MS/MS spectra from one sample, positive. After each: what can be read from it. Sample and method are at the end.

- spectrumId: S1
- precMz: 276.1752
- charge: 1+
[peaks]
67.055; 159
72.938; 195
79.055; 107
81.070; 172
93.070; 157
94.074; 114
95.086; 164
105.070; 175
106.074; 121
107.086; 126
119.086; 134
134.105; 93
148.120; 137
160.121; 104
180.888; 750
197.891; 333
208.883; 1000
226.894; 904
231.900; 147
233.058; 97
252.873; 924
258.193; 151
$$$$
Composition C20H22N+; not identified further. This scan alone may not settle the call. Some main peaks are unassigned, so the spectrum may be mixed. Retention 4.4 min.

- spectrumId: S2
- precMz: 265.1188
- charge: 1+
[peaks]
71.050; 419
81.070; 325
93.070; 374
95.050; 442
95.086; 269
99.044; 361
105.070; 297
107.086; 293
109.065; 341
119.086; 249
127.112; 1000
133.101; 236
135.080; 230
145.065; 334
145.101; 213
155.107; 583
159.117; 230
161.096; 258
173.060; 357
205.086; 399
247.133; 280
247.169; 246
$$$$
Composition C13H17N2O4+; not identified further. Likely class: Carboxylic acids and derivatives. This scan alone may not settle the call. Retention 4.4 min.
Fragment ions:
- 205.086 C12H13O3+ (CH4N2O lost)
- 173.060 C11H9O2+ (C2H8N2O2 lost)
- 161.096 C11H13O+ (C2H4N2O3 lost)
- 159.117 C12H15+ (CH2N2O4 lost)
- 155.107 C9H15O2+ (C4H2N2O2 lost)
- 145.101 C11H13+ (C2H4N2O4 lost)
- 145.065 C10H9O+ (C3H8N2O3 lost)
- 135.080 C9H11O+ (C4H6N2O3 lost)
- 119.086 C9H11+ (C4H6N2O4 lost)
- 109.065 C7H9O+ (C6H8N2O3 lost)
- 107.086 C8H11+ (C5H6N2O4 lost)
- 105.070 C8H9+ (C5H8N2O4 lost)
- 99.044 C5H7O2+ (C8H10N2O2 lost)
- 95.086 C7H11+ (C6H6N2O4 lost)
- 95.050 C6H7O+ (C7H10N2O3 lost)
- 93.070 C7H9+ (C6H8N2O4 lost)
- 81.070 C6H9+ (C7H8N2O4 lost)
- 71.050 C4H7O+ (C9H10N2O3 lost)

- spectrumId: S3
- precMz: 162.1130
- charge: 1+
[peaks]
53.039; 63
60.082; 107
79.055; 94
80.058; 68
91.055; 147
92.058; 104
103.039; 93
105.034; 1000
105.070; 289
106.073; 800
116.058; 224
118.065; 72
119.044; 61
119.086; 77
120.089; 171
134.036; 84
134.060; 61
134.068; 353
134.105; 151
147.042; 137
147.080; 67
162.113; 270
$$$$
Composition C7H16NO3+; not identified further. This scan alone may not settle the call. Some main peaks are unassigned, so the spectrum may be mixed. Retention 4.4 min.

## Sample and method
Source given for the study: chemicals
Acquired on: Q Exactive Plus
Study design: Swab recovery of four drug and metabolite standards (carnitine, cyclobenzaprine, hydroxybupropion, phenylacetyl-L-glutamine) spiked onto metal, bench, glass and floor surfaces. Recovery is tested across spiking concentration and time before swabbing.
Sample: setting: Metal surface; time: 10080 min; dose: 0.05 uM; material: cyclobenzaprine
Title: Swabbing Project Massive Documents data
Tags: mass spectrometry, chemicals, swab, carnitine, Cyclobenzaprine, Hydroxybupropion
